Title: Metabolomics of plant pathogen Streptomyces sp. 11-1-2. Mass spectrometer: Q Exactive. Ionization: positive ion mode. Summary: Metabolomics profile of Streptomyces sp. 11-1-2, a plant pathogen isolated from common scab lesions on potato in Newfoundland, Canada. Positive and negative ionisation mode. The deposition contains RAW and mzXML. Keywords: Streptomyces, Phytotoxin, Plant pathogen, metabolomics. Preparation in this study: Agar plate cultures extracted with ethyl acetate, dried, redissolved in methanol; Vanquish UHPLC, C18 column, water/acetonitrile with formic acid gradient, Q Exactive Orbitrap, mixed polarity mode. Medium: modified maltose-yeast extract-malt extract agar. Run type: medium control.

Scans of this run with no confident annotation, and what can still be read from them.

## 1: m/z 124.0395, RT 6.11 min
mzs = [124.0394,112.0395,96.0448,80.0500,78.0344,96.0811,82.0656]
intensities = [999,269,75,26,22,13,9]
label = ["C6H6NO2+ (precursor)","","C5H6NO+ (loss of CO)","C5H6N+ (loss of CO2)","C5H4N+ (loss of CH2O2)","",""]
Call: Likely formula C6H5NO2 ([M+H]+, ion C6H6NO2+).

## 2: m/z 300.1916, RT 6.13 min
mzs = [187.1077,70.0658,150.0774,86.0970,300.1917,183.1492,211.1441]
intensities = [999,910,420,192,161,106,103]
label = ["C8H15N2O3+","C4H8N+","","C5H12N+","C14H26N3O4+ (precursor)","C10H19N2O+","C11H19N2O2+ (loss of C3H7NO2)"]
Call: Likely formula C14H25N3O4 ([M+H]+, ion C14H26N3O4+).
Candidates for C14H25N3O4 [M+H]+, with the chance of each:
- Ile-Pro-Ala, CCC(C)C(N)C(=O)N1CCCC1C(=O)NC(C)C(=O)O, p=16%
- Leu-Pro-Ala, CC(C)CC(N)C(=O)N1CCCC1C(=O)NC(C)C(=O)O, p=11%
- something else, p=73%

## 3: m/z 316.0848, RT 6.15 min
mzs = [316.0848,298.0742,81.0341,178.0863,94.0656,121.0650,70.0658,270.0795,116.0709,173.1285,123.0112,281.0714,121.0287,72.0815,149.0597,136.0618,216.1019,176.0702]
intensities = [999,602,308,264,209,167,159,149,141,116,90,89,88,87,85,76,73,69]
label = ["C13H18NO6S+ (precursor)","C13H16NO5S+ (loss of H2O)","C5H5O+","C10H12NO2+","C6H8N+","C8H9O+","C4H8N+","C12H16NO4S+ (loss of CH2O2)","C5H10NO2+","","C3H7O3S+","C13H15NO4S+•","C7H5O2+","C4H10N+","C9H9O2+","","C13H14NO2+ (loss of H4O4S)","C10H10NO2+"]
Call: Likely formula C13H17NO6S ([M+H]+, ion C13H18NO6S+).
Candidates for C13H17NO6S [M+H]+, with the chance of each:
- 2-(1,1-dioxo-1,4-thiazinan-4-yl)-4,5-dimethoxybenzoic acid, COc1cc(C(=O)O)c(N2CCS(=O)(=O)CC2)cc1OC, p=21%
- 2-(1,1-dioxothiazinan-2-yl)-4,5-dimethoxybenzoic acid, COc1cc(C(=O)O)c(N2CCCCS2(=O)=O)cc1OC, p=8%
- something else, p=71%

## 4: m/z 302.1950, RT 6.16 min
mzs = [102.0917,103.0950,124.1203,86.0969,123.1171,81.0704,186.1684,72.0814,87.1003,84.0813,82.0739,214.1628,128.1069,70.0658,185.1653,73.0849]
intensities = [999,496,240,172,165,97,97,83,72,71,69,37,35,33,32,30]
label = ["C5H12NO+","","","C5H12N+","C9H15+","C6H9+","","C4H10N+","","C5H10N+","","","","","",""]
Call: Tentatively CC1(C)CC(OC(=O)CCC(=O)O)CC(C)(C)N1CCO (C15H27NO5, [M+H]+).
Candidates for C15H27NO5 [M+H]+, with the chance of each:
- CC1(C)CC(OC(=O)CCC(=O)O)CC(C)(C)N1CCO, p=60%
- CC1(C)CC(O)CC(C)(C)N1CCOC(=O)CCC(=O)O, p=5%
- CCON1C(C)(C)CC(OC(=O)CCC(=O)O)CC1(C)C, p=4%
- CC(O)N1C(C)(C)CC(OC(=O)CCC(=O)O)CC1(C)C, p=3%
- something else, p=28%

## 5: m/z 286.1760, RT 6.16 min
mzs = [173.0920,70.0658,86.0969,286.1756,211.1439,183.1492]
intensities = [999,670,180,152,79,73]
label = ["C7H13N2O3+","C4H8N+","C5H12N+","C13H24N3O4+ (precursor)","C11H19N2O2+ (loss of C2H5NO2)","C10H19N2O+"]
Call: [M+H]+ of C13H23N3O4; a weak lead is Ile-Pro-Gly, CCC(C)C(N)C(=O)N1CCCC1C(=O)NCC(=O)O or something close to it.
Candidates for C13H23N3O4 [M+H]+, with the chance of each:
- Leu-Pro-Gly, CC(C)CC(N)C(=O)N1CCCC1C(=O)NCC(=O)O, p=30%
- Ile-Pro-Gly, CCC(C)C(N)C(=O)N1CCCC1C(=O)NCC(=O)O, p=10%
- something else, p=60%

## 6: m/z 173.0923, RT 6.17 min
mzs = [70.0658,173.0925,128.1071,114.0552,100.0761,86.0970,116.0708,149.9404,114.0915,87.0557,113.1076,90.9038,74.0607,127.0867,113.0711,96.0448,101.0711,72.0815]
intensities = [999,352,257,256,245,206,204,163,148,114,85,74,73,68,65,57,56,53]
label = ["C4H8N+","C7H13N2O3+ (precursor)","","C5H8NO2+ (loss of C2H5NO)","C5H10NO+ (loss of C2H3NO2)","C5H12N+ (loss of C2HNO3)","C5H10NO2+ (loss of C2H3NO)","","C6H12NO+ (loss of CHNO2)","C3H7N2O+ (loss of C4H6O2)","","","C3H8NO+ (loss of C4H5NO2)","C6H11N2O+ (loss of CH2O2)","C5H9N2O+ (loss of C2H4O2)","C5H6NO+ (loss of C2H7NO2)","C4H9N2O+ (loss of C3H4O2)","C4H10N+"]
Call: Likely formula C7H12N2O3 ([M+H]+, ion C7H13N2O3+).

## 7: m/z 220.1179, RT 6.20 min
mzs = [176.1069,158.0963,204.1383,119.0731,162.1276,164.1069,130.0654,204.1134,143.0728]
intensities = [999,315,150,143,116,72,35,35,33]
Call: Ion formula C9H18NO5+; adduct and structure open. This scan alone may not settle the call. Much of the strong signal is not assigned to this ion.

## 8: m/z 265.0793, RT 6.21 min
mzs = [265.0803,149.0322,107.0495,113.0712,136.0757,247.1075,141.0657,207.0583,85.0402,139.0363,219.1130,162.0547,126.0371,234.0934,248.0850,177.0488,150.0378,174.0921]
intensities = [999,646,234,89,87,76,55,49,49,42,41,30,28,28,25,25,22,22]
label = ["C10H14N2NaO5+ (precursor)","C5H6N2NaO2+","C7H7O+","C5H9N2O+","C8H10NO+","","C6H9N2O2+","","C3H5N2O+","C5H8NaO3+","","C9H8NO2+","","","","","",""]
Call: [M+Na]+ of C10H14N2O5; a weak lead is Thymidine, Cc1cn(C2CC(O)C(CO)O2)c(=O)[nH]c1=O or something close to it.
Candidates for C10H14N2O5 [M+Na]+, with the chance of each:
- Thymidine, Cc1cn(C2CC(O)C(CO)O2)c(=O)[nH]c1=O, p=35%
- Cc1cn(C2OCC(O)C2CO)c(=O)nc1O, p=4%
- something else, p=61%

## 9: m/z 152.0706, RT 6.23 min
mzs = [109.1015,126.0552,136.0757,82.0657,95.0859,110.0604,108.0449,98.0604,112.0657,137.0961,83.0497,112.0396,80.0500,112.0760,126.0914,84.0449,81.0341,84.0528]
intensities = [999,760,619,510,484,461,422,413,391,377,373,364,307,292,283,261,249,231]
label = ["","C6H8NO2+ (loss of C2H2)","","C5H8N+ (loss of C3H2O2)","","C6H8NO+ (loss of C2H2O)","C6H6NO+ (loss of C2H4O)","C5H8NO+ (loss of C3H2O)","","","C5H7O+ (loss of C3H3NO)","C5H6NO2+ (loss of C3H4)","C5H6N+ (loss of C3H4O2)","","","C4H6NO+ (loss of C4H4O)","C5H5O+ (loss of C3H5NO)",""]
Call: Ion formula C8H10NO2+; adduct and structure open.

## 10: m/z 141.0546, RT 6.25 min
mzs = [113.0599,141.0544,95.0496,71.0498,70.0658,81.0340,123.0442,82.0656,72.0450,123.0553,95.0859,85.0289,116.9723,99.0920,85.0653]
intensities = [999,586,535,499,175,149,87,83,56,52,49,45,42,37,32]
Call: Losses from the precursor: CO to 113.0599, CH2O2 to 95.0496, C2H4O2 to 81.0340. By mass alone: 123.0442 C7H7O2+, 113.0599 C6H9O2+, 95.0496 C6H7O+, 81.0340 C5H5O+.

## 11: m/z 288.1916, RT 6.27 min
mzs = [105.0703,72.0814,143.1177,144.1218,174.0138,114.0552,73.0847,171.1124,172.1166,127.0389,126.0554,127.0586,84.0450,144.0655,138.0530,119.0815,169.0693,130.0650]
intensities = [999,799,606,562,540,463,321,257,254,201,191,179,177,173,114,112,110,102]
label = ["C8H9+","C4H10N+","C7H15N2O+","","","C5H8NO2+","","C8H15N2O2+","","C6H7O3+","C6H8NO2+","","C4H6NO+","C6H10NO3+","","C4H11N2O2+","","C9H8N+"]
Call: Likely formula C13H25N3O4 ([M+H]+, ion C13H26N3O4+).

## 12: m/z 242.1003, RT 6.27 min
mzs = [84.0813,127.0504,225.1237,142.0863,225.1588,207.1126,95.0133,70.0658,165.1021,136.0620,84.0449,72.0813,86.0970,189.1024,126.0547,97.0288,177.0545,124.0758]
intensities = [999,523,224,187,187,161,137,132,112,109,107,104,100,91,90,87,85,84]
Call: By mass alone: 165.1021 C9H13N2O+, 142.0863 C7H12NO2+, 136.0620 C5H6N5+, 126.0547 C6H8NO2+, 86.0970 C5H12N+, 84.0813 C5H10N+, 84.0449 C4H6NO+, 72.0813 C4H10N+. Commonly read as 84.0813 (lysine or pipecolate immonium), though other structures fit.

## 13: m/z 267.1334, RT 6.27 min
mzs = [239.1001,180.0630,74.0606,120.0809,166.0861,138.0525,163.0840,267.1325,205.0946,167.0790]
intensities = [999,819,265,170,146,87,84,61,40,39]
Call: Ion formula C13H19N2O4+; adduct and structure open. Much of the strong signal is not assigned to this ion.

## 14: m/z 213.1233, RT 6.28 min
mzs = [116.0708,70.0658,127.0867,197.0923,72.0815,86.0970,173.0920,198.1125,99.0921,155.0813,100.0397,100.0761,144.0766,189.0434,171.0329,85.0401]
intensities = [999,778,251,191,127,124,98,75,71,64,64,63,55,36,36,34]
label = ["C5H10NO2+ (loss of C5H7NO)","C4H8N+","C6H11N2O+ (loss of C4H6O2)","C9H13N2O3+ (loss of CH4)","C4H10N+","C5H12N+","C7H13N2O3+ (loss of C3H4)","","C5H11N2+","C7H11N2O2+ (loss of C3H6O)","C4H6NO2+","C5H10NO+","","","",""]
Call: Likely formula C10H16N2O3 ([M+H]+, ion C10H17N2O3+).
Candidates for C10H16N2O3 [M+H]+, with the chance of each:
- Pro-Pro, O=C(O)C1CCCN1C(=O)C1CCCN1, p=28%
- something else, p=72%

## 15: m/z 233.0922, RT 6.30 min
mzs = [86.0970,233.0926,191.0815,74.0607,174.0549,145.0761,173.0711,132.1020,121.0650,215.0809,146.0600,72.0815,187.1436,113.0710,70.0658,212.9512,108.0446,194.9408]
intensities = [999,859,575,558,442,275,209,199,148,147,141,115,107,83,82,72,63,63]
label = ["","C12H13N2O3+ (precursor)","C10H11N2O2+ (loss of C2H2O)","C3H8NO+","C10H8NO2+ (loss of C2H5NO)","C9H9N2+ (loss of C3H4O3)","C10H9N2O+ (loss of C2H4O2)","","C8H9O+","C12H11N2O2+ (loss of H2O)","C9H8NO+ (loss of C3H5NO2)","","","C5H9N2O+","C4H8N+","","C6H6NO+",""]
Call: Ion formula C12H13N2O3+; adduct and structure open.

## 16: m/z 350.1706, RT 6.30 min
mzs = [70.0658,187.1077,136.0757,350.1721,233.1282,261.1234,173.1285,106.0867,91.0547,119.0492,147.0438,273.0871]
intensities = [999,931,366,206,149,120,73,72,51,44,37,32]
label = ["C4H8N+","C8H15N2O3+","C8H10NO+","C17H24N3O5+ (precursor)","C13H17N2O2+","C14H17N2O3+ (loss of C3H7NO2)","C8H17N2O2+","C4H12NO2+","C7H7+","C8H7O+","",""]
Call: [M+H]+ of C17H23N3O5; a weak lead is Tyr-Pro-Ala, CC(NC(=O)C1CCCN1C(=O)C(N)Cc1ccc(O)cc1)C(=O)O or something close to it.
Candidates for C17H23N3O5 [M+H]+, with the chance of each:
- Tyr-Pro-Ala, CC(NC(=O)C1CCCN1C(=O)C(N)Cc1ccc(O)cc1)C(=O)O, p=64%
- something else, p=36%

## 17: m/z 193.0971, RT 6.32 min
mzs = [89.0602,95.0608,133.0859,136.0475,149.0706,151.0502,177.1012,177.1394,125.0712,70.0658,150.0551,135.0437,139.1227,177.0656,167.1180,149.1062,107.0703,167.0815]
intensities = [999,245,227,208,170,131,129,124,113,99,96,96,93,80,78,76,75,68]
label = ["","C5H7N2+ (loss of C5H6O2)","","","C8H9N2O+ (loss of C2H4O)","C7H7N2O2+ (loss of C3H6)","","","C6H9N2O+ (loss of C4H4O)","C4H8N+","C8H8NO2+ (loss of C2H5N)","C8H7O2+ (loss of C2H6N2)","","C9H9N2O2+ (loss of CH4)","","","","C8H11N2O2+ (loss of C2H2)"]
Call: Ion formula probably C10H13N2O2+.

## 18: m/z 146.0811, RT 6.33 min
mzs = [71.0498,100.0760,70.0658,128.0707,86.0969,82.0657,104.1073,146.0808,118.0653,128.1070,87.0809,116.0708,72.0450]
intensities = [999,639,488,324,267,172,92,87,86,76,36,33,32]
label = ["C4H7O+ (loss of C2H5NO2)","C5H10NO+ (loss of CH2O2)","C4H8N+ (loss of C2H4O3)","C6H10NO2+ (loss of H2O)","","C5H8N+ (loss of CH2O2 + H2O)","","C6H12NO3+ (precursor)","","","","",""]
Call: Likely formula C6H11NO3 ([M+H]+, ion C6H12NO3+).

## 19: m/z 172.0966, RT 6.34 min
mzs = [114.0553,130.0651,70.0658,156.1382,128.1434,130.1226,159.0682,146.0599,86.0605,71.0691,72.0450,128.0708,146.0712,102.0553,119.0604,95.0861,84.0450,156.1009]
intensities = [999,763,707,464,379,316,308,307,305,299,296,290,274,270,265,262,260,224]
label = ["","","","","","","","","","","","","","","","C7H11+ (loss of CH3NO3)","",""]
Call: Ion formula probably C8H14NO3+. Another ion of the same compound would help confirm this.

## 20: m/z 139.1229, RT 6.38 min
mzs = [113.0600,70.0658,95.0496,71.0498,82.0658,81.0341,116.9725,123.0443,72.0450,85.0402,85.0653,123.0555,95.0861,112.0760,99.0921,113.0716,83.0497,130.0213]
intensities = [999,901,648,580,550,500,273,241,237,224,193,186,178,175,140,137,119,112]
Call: Ion formula probably C8H15N2+. Much of the strong signal is not assigned to this ion.

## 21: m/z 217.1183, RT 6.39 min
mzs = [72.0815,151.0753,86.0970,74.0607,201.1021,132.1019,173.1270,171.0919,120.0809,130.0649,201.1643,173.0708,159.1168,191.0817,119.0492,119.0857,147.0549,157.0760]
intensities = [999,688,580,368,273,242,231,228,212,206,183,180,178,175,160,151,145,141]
label = ["C4H10N+","","C5H12N+","C3H8NO+","","C6H14NO2+ (loss of C3H3NO2)","","","C8H10N+ (loss of CH7NO4)","","","","","","C8H7O+ (loss of CH10N2O3)","","C8H7N2O+ (loss of CH10O3)",""]
Call: Likely formula C9H16N2O4 ([M+H]+, ion C9H17N2O4+).

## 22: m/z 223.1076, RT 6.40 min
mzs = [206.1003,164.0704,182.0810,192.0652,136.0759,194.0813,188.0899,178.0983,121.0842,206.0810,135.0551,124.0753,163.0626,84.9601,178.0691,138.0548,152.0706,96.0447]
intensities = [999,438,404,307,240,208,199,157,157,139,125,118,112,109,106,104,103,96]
label = ["","C9H10NO2+ (loss of C2H5NO)","C9H12NO3+ (loss of C2H3N)","C10H10NO3+ (loss of CH5N)","C8H10NO+ (loss of C3H5NO2)","C10H12NO3+ (loss of CH3N)","","","","C11H12NO3+ (loss of NH3)","C7H7N2O+ (loss of C4H8O2)","C7H10NO+ (loss of C4H5NO2)","C9H9NO2+•","","","C7H8NO2+ (loss of C4H7NO)","C8H10NO2+ (loss of C3H5NO)","C5H6NO+"]
Call: Ion formula probably C11H15N2O3+.

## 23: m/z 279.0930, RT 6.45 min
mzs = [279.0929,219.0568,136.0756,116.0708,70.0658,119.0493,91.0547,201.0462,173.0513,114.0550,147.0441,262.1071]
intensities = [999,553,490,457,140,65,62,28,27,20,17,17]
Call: Formula candidates: C14H13F2N2O2+ (81% of fragment height).

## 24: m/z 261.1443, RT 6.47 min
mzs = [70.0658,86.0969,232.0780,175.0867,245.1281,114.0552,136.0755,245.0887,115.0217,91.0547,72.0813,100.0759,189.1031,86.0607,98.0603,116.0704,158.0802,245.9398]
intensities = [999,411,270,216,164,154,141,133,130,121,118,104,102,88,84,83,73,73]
label = ["C4H8N+","C5H12N+","","C10H11N2O+ (loss of CH10O4)","","C5H8NO2+","C8H10NO+","","","C7H7+","C4H10N+","C5H10NO+","C11H13N2O+ (loss of H8O4)","C4H8NO+","C5H8NO+","C5H10NO2+","",""]
Call: Likely formula C11H20N2O5 ([M+H]+, ion C11H21N2O5+).

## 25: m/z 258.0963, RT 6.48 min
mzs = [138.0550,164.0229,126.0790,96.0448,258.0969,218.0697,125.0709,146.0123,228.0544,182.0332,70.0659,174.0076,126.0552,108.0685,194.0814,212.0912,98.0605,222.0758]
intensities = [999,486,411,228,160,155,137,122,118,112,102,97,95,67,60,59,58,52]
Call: Losses from the precursor: C6H10O5 to 96.0448. By mass alone: 138.0550 C7H8NO2+, 126.0552 C6H8NO2+, 125.0709 C6H9N2O+, 98.0605 C5H8NO+, 96.0448 C5H6NO+.
